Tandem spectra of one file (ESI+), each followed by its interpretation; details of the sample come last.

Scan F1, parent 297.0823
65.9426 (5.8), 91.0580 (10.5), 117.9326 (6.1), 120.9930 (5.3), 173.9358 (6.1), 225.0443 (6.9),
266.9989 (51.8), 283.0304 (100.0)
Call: Reads as iron adduct ion (FeC10H25O4S+). Confidence 0.68. Observed at 0.4 min.

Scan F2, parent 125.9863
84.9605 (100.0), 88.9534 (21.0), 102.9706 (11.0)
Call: Reads as magnesium adduct ion (MgC3H4NOS+). Confidence 0.61. Observed at 0.5 min.

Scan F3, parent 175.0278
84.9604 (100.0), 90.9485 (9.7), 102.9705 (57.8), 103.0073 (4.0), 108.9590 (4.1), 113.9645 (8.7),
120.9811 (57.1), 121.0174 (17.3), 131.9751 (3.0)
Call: Reads as calcium adduct ion (CaC5H11O4+). Confidence 0.74. Observed at 0.5 min.

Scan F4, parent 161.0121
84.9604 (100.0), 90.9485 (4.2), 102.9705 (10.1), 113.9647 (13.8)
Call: Likely inorganic or metal-containing ion. Confidence 0.80. Observed at 0.5 min.

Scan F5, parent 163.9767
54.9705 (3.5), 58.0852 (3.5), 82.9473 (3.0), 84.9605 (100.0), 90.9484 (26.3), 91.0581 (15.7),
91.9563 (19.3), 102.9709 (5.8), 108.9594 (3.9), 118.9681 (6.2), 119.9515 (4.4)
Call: Likely inorganic or metal-containing ion. Confidence 0.80. Observed at 0.5 min.

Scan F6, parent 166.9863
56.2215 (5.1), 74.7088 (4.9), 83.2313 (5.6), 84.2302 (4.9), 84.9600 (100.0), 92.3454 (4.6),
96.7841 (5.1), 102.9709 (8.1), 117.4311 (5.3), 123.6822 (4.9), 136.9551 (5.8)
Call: Likely inorganic or metal-containing ion. This scan alone may not settle the call. Confidence 0.78. Observed at 0.5 min.

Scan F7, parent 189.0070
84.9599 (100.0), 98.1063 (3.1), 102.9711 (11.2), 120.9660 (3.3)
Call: Likely inorganic or metal-containing ion. Confidence 0.65. Observed at 0.5 min.

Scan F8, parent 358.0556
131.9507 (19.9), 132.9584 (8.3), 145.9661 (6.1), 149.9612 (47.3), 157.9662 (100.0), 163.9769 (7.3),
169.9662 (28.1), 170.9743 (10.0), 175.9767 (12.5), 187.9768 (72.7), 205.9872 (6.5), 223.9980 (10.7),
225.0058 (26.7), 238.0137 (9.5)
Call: Likely inorganic or metal-containing ion. Confidence 0.80. Observed at 0.7 min.

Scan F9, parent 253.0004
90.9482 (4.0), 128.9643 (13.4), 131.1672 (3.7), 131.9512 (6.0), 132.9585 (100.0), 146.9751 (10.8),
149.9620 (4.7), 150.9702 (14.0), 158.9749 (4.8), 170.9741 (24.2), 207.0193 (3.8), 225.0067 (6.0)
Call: Likely inorganic or metal-containing ion. Confidence 0.80. Observed at 0.7 min.

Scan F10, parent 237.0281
50.0204 (7.0), 63.0005 (5.8), 90.0107 (4.8), 97.0536 (6.1), 98.9756 (100.0) = H3O4S+ loss of C5H6N4O, 103.1370 (6.0),
116.9865 (20.0), 131.0024 (8.3), 139.8657 (5.7), 140.0952 (5.5), 152.8587 (5.9)
Call: Best ion formula, uncertain: C5H9N4O5S+. Possibly formed in the source. Confidence 0.62. Observed at 0.7 min.

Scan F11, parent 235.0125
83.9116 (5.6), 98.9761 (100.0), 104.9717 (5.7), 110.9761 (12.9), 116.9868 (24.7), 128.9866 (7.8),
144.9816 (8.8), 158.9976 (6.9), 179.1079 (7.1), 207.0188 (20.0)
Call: Likely inorganic or metal-containing ion. Confidence 0.65. Observed at 0.8 min.

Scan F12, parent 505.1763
68.0975 (18.3), 85.0292 (100.0) = C4H5O2+, 97.0291 (34.5) = C5H5O2+, 114.9734 (18.7), 127.0397 (36.6) = C6H7O3+, 144.8968 (16.5),
145.0504 (27.5) = C6H9O4+, 198.8320 (17.2), 278.9195 (17.3), 341.1718 (18.5), 400.2617 (18.6), 425.7790 (21.3)
Call: Tentatively Melezitose, OCC1OC(OC2C(O)C(CO)OC2(CO)OC2OC(CO)C(O)C(O)C2O)C(O)C(O)C1O or a related isomer (C18H32O16, [M+H]+). Confidence 0.55. Observed at 0.9 min.
Ranked candidates for C18H32O16 [M+H]+: Melezitose, OCC1OC(OC2C(O)C(CO)OC2(CO)OC2OC(CO)C(O)C(O)C2O)C(O)C(O)C1O, p=33% | something else, p=67%

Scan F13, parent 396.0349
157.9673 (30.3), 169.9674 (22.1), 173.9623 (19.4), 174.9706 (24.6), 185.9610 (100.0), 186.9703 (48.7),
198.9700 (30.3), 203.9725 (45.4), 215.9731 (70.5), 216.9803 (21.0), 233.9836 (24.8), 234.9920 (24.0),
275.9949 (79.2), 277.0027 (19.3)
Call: Likely inorganic or metal-containing ion. Confidence 0.80. Observed at 0.9 min.

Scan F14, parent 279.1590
114.0030 (3.5), 120.8700 (3.8), 129.1238 (3.5), 149.0235 (100.0) = C8H5O3+ loss of C8H18O, 159.9682 (3.8)
Call: Ion C16H23O4+, likely [M+H]+ of C16H22O4; structure open. Class: Benzene and substituted derivatives. Confidence 0.80. Observed at 1.6 min.
Ranked candidates for C16H22O4 [M+H]+: Diisobutyl phthalate, CC(C)COC(=O)c1ccccc1C(=O)OCC(C)C, p=27% | Dibutyl phthalate, CCCCOC(=O)c1ccccc1C(=O)OCCCC, p=6% | Octyl hydrogen phthalate, CCCCCCCCOC(=O)c1ccccc1C(=O)O, p=6% | something else, p=61%

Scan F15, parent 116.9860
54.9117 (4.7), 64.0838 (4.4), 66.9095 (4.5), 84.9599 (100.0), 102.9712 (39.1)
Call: Likely inorganic or metal-containing ion. Confidence 0.65. Observed at 4.0 min.

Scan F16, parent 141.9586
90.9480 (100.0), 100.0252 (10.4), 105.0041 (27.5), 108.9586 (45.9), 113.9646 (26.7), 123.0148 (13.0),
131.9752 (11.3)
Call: Likely inorganic or metal-containing ion. Confidence 0.80. Observed at 4.1 min.

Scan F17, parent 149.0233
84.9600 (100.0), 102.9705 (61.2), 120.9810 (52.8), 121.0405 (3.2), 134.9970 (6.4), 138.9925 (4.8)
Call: Reads as calcium adduct ion (CaC2H9N2O3+). This scan alone may not settle the call. Confidence 0.75. Observed at 5.2 min.

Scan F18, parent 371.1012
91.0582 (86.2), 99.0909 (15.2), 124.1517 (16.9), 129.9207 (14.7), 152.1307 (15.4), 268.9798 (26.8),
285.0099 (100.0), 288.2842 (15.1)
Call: Likely siloxane background ion. Confidence 0.95. Observed at 5.3 min.

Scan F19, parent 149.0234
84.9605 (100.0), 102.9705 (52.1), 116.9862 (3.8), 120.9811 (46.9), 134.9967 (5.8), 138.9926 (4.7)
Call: The ion is C8H5O3+. Possibly formed in the source. Some main peaks are unassigned, so the spectrum may be mixed. Observed at 6.1 min.

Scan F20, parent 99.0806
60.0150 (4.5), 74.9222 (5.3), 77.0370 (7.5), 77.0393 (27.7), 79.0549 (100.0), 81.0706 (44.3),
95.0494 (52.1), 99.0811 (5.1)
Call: Ion C6H11O+, likely [M+H]+ of C6H10O; structure open. Observed at 6.1 min.

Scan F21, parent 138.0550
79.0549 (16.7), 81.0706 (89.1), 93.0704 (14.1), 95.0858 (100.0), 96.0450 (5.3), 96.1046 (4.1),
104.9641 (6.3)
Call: The ion is C7H8NO2+. Some main peaks are unassigned, so the spectrum may be mixed. Observed at 6.2 min.

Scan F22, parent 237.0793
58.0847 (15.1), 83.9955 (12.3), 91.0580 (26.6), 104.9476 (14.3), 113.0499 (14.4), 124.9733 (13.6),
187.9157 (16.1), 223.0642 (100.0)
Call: Likely siloxane background ion. This scan alone may not settle the call. Confidence 0.93. Observed at 6.9 min.

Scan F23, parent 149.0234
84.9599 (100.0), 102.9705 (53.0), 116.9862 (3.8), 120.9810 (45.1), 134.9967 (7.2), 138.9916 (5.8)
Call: Best ion formula, uncertain: C8H5O3+. Possibly formed in the source. Some main peaks are unassigned, so the spectrum may be mixed. Observed at 7.0 min.

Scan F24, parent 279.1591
84.9604 (4.2), 149.0234 (100.0) = C8H5O3+ loss of C8H18O, 150.1533 (3.0), 158.9294 (3.6), 170.1106 (3.1), 197.7759 (3.4),
203.0875 (3.4), 219.0588 (4.8), 228.1529 (3.1)
Call: Ion C16H23O4+, likely [M+H]+ of C16H22O4; structure open. Class: Benzene and substituted derivatives. Confidence 0.98. Observed at 7.3 min.
Ranked candidates for C16H22O4 [M+H]+: Dibutyl phthalate, CCCCOC(=O)c1ccccc1C(=O)OCCCC, p=30% | Diisobutyl phthalate, CC(C)COC(=O)c1ccccc1C(=O)OCC(C)C, p=8% | something else, p=62%

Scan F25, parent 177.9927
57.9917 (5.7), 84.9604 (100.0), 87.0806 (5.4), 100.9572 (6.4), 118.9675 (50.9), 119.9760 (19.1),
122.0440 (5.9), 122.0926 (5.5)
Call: Likely inorganic or metal-containing ion. Confidence 0.80. Observed at 8.2 min.

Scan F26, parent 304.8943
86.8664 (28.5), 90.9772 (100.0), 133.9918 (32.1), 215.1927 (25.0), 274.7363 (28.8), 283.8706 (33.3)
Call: Likely inorganic or metal-containing ion. Confidence 0.65. Observed at 8.9 min.

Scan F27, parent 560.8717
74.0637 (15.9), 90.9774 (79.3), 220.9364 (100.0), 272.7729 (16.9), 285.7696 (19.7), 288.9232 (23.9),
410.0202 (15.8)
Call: Likely inorganic or metal-containing ion. Confidence 0.80. Observed at 8.9 min.

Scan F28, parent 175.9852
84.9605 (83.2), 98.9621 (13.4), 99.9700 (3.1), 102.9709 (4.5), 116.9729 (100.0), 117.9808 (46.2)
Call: Likely inorganic or metal-containing ion. Confidence 0.80. Observed at 9.0 min.

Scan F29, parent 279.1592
80.9483 (7.6), 84.9604 (14.8), 149.0235 (100.0) = C8H5O3+ loss of C8H18O, 153.0424 (3.3), 158.9289 (12.7), 176.9397 (6.2),
186.1479 (3.3), 201.0473 (3.8), 204.9346 (5.5), 214.9187 (3.2), 219.0588 (22.4), 232.9304 (3.5)
Call: Ion C16H23O4+, likely [M+H]+ of C16H22O4; structure open. Class: Benzene and substituted derivatives. Confidence 0.99. Observed at 9.1 min.
Ranked candidates for C16H22O4 [M+H]+: Dibutyl phthalate, CCCCOC(=O)c1ccccc1C(=O)OCCCC, p=30% | Diisobutyl phthalate, CC(C)COC(=O)c1ccccc1C(=O)OCC(C)C, p=8% | something else, p=62%

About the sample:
MS platform: Thermo Fusion
Material: metabolite standards
Run type: standard
Title: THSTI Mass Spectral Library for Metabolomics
Tags: metabolomics, standards
MassIVE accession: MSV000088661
